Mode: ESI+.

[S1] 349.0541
97.027 (6) [C5H5O2+]
136.061 (54)
137.045 (100) [C5H5N4O+]
138.047 (6)
ID: [M+H]+ of C10H13N4O8P; best candidate, uncertain: Inosine-5'-monophosphate, O=c1nc[nH]c2c1ncn2C1OC(COP(=O)(O)O)C(O)C1O. Class: Purine nucleotides. RT = 29 s.
Candidates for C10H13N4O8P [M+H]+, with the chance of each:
- Inosine-5'-monophosphate, O=c1nc[nH]c2c1ncn2C1OC(COP(=O)(O)O)C(O)C1O, p=0.68
- not listed, p=0.32

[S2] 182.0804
97.966 (5)
98.977 (2)
113.963 (7)
119.048 (15) [C8H7O+ loss of CH5NO2]
123.044 (31) [C7H7O2+ loss of C2H5NO]
136.075 (69) [C8H10NO+ tyrosine immonium]
137.077 (10)
139.966 (2)
141.959 (11)
147.042 (8)
157.974 (2)
159.967 (9)
165.054 (69) [C9H9O3+ loss of NH3]
166.057 (5)
177.979 (2)
182.081 (100) [precursor]
ID: Best structure, with high confidence: Tyrosine, NC(Cc1ccc(O)cc1)C(=O)O (C9H11NO3, [M+H]+). Class: Carboxylic acids and derivatives. A better scan would help confirm this. RT = 33 s.
Candidates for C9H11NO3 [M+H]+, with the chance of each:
- Tyrosine, NC(Cc1ccc(O)cc1)C(=O)O, p=0.91
- not listed, p=0.09

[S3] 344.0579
132.100 (2)
136.059 (5) [C4H10NO4+]
148.059 (2) [C5H10NO4+]
152.033 (4) [C7H6NO3+]
170.043 (21)
186.984 (5) [C4H4NaO7+]
202.970 (2)
205.010 (3) [C8H6NaO5+]
214.056 (3) [C5H12NO8+]
215.015 (13) [C6H8NaO7+]
238.055 (4) [C7H12NO8+]
244.968 (2)
259.068 (2) [C10H13NO7+•]
266.019 (2)
304.799 (3)
307.080 (3)
317.003 (2)
317.034 (3) [C9H12NNaO10+•]
322.122 (2)
337.049 (2)
342.045 (3)
344.057 (100) [precursor]
ID: Tentative composition C11H15NNaO10+. Class: Carboxylic acids and derivatives. RT = 37 s

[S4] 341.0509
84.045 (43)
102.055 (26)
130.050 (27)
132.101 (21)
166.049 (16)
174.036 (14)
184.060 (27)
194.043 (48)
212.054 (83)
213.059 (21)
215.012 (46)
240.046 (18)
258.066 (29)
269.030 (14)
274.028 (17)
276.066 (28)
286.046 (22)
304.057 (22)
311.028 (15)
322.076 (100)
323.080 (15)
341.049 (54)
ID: By mass alone: 130.050 C5H8NO3+, 102.055 C4H8NO2+, 84.045 C4H6NO+. RT = 38 s

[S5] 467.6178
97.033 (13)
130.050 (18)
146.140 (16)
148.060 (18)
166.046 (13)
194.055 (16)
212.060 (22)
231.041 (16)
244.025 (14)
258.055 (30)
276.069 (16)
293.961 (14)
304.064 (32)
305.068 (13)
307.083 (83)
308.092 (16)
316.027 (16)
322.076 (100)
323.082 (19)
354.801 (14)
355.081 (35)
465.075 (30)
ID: By mass alone: 146.140 C5H16N5+, 130.050 C5H8NO3+. RT = 41 s

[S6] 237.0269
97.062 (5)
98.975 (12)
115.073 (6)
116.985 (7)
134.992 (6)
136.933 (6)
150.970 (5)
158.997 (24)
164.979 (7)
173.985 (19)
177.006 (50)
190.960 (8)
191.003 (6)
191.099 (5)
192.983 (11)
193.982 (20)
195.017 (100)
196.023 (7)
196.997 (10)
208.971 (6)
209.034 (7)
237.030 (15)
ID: Losses from the precursor: C2H2O to 195.017, C2H4O2 to 177.006. RT = 49 s

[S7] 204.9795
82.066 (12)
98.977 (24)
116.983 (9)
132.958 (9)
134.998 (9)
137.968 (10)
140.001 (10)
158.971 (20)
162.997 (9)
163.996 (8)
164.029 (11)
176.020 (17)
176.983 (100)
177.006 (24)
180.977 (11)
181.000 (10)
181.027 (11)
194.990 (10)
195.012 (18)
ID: Reads as inorganic or metal-containing ion. A better scan would help confirm this. RT = 59 s

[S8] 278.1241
98.972 (8)
116.996 (16)
135.003 (9)
158.996 (11)
163.061 (100) [C7H7N4O+]
164.068 (18)
173.988 (15)
174.963 (10)
174.988 (10)
176.024 (8)
177.004 (24)
177.928 (8)
193.001 (8)
193.926 (8)
194.958 (7)
195.019 (16)
205.038 (12)
214.104 (14) [C8H14N4O3+•]
216.066 (10)
238.022 (9)
241.085 (8)
276.141 (12)
ID: [M+H]+ of C12H15N5O3; best candidate, uncertain: Queuine, Nc1nc2[nH]cc(CNC3C=CC(O)C3O)c2c(=O)[nH]1. Class: Pyrrolopyrimidines. RT = 60 s.
Candidates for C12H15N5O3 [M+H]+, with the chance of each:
- Queuine, Nc1nc2[nH]cc(CNC3C=CC(O)C3O)c2c(=O)[nH]1, p=0.56
- not listed, p=0.44

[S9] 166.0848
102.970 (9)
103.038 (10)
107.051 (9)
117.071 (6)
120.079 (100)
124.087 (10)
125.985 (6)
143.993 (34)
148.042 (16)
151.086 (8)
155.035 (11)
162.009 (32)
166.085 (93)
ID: Likely Phenylalanine, NC(Cc1ccccc1)C(=O)O (C9H11NO2, [M+H]+). RT = 100 s

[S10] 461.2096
84.083 (5)
102.055 (6) [C4H8NO2+]
129.097 (7)
130.061 (5)
136.060 (6) [C4H10NO4+]
153.066 (9)
166.069 (7)
179.078 (5) [C7H12N2NaO2+]
180.086 (35) [C6H14NO5+]
181.093 (8) [C7H14N2NaO2+]
185.119 (5)
194.107 (13) [C15H14+•]
198.086 (5)
242.098 (93) [C9H17NNaO5+]
243.101 (5)
277.103 (5) [C10H17N2O7+]
313.141 (100)
314.053 (7)
314.148 (24)
331.151 (17)
378.163 (7)
459.476 (6)
ID: Tentative composition C18H34N2NaO10+. RT = 102 s

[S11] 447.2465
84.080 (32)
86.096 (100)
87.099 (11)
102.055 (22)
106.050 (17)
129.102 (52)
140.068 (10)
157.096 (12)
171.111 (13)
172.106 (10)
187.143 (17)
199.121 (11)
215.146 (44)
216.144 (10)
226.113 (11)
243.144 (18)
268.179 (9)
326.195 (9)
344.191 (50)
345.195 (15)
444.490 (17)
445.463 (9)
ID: By mass alone: 106.050 C3H8NO3+, 102.055 C4H8NO2+, 86.096 C5H12N+, 84.080 C5H10N+. RT = 107 s

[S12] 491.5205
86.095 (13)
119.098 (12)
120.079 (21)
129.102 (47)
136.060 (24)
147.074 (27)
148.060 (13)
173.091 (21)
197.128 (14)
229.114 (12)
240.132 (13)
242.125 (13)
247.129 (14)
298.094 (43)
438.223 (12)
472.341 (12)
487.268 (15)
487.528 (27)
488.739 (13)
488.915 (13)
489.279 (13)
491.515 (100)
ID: By mass alone: 173.091 C7H13N2O3+, 129.102 C6H13N2O+, 86.095 C5H12N+. RT = 108 s

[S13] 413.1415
84.082 (5)
117.069 (4) [C9H9+]
129.102 (18) [C6H13N2O+]
136.062 (76) [C5H6N5+]
159.058 (4)
162.041 (32) [C6H4N5O+]
163.047 (5)
186.041 (4)
188.078 (4)
268.104 (4) [C10H14N5O4+]
271.190 (4)
281.099 (100)
282.008 (4)
282.102 (22)
320.001 (4)
335.785 (4)
346.112 (3)
360.697 (4)
403.237 (4)
410.019 (4)
411.020 (7)
413.143 (5) [precursor]
ID: Likely N6-Threonylcarbamoyladenosine, CC(O)C(NC(=O)Nc1ncnc2c1ncn2C1OC(CO)C(O)C1O)C(=O)O or a close isomer (C15H20N6O8, [M+H]+). Class: Purine nucleosides. RT = 109 s.
Candidates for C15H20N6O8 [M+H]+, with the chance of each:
- N6-Threonylcarbamoyladenosine, CC(O)C(NC(=O)Nc1ncnc2c1ncn2C1OC(CO)C(O)C1O)C(=O)O, p=0.38
- CC(O)C(NC(=O)N(c1ncnc2nc[nH]c12)C1OC(CO)C(O)C1O)C(=O)O, p=0.05
- CC(O)C(NC(=O)Nc1ncnc2nc[nH]c12)C(=O)OC1OC(CO)C(O)C1O, p=0.03
- not listed, p=0.54

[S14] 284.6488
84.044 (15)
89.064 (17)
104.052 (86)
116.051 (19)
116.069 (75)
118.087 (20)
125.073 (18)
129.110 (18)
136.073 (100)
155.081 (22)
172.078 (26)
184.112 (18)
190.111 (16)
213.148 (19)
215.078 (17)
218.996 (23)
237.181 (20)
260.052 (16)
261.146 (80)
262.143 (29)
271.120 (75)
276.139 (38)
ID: By mass alone: 84.044 C4H6NO+. RT = 110 s

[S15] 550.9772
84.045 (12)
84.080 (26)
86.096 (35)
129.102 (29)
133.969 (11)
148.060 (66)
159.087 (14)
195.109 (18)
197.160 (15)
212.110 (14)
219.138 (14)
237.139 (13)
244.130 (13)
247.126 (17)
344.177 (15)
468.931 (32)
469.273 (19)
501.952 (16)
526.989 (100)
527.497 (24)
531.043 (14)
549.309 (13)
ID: By mass alone: 129.102 C6H13N2O+, 86.096 C5H12N+, 84.080 C5H10N+, 84.045 C4H6NO+. RT = 121 s

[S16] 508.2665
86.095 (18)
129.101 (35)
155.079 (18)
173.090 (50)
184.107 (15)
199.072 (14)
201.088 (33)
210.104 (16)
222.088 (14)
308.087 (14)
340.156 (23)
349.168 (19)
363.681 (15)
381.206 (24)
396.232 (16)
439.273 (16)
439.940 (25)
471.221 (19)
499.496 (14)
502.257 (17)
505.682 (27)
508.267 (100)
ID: By mass alone: 86.095 C5H12N+. RT = 125 s

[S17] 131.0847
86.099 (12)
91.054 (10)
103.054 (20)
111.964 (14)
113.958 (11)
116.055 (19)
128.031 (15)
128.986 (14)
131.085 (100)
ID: Composition C10H11+; not identified further. A better scan would help confirm this. RT = 135 s

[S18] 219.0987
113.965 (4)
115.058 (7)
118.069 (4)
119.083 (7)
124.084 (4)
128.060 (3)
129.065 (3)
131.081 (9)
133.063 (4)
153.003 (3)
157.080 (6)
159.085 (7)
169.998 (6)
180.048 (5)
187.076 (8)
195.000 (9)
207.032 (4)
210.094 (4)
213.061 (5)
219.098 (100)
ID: Tentative composition C11H16NaO3+. RT = 135 s

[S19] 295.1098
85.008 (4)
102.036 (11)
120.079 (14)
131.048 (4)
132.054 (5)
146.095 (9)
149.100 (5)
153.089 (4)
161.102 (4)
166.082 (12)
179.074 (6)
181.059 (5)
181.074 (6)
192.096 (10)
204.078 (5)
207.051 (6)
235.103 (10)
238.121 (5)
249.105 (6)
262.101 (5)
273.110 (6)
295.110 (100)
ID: Composition C14H19N2O3S+; not identified further. A better scan would help confirm this. RT = 140 s

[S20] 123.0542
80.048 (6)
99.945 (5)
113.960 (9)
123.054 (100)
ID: C6H7N2O+; most likely C6H6N2O as [M+H]+. No structure assigned. RT = 154 s

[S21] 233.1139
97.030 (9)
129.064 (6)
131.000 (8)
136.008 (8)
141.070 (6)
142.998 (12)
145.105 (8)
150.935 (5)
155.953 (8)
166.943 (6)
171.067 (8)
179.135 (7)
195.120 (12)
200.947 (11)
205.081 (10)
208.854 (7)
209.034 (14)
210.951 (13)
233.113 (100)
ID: Composition C12H18NaO3+; not identified further. Another ion of the same compound would help confirm this. RT = 158 s

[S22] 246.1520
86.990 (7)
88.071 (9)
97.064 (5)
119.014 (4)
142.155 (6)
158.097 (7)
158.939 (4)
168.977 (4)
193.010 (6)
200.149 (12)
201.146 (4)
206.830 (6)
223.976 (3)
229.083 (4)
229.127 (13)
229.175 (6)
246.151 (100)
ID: Composition C12H24NO2S+; not identified further. A better scan would help confirm this. RT = 167 s

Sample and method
Sample origin: Mus musculus
Mass spectrometer: maXis
Health: autism spectrum disorder model
Project: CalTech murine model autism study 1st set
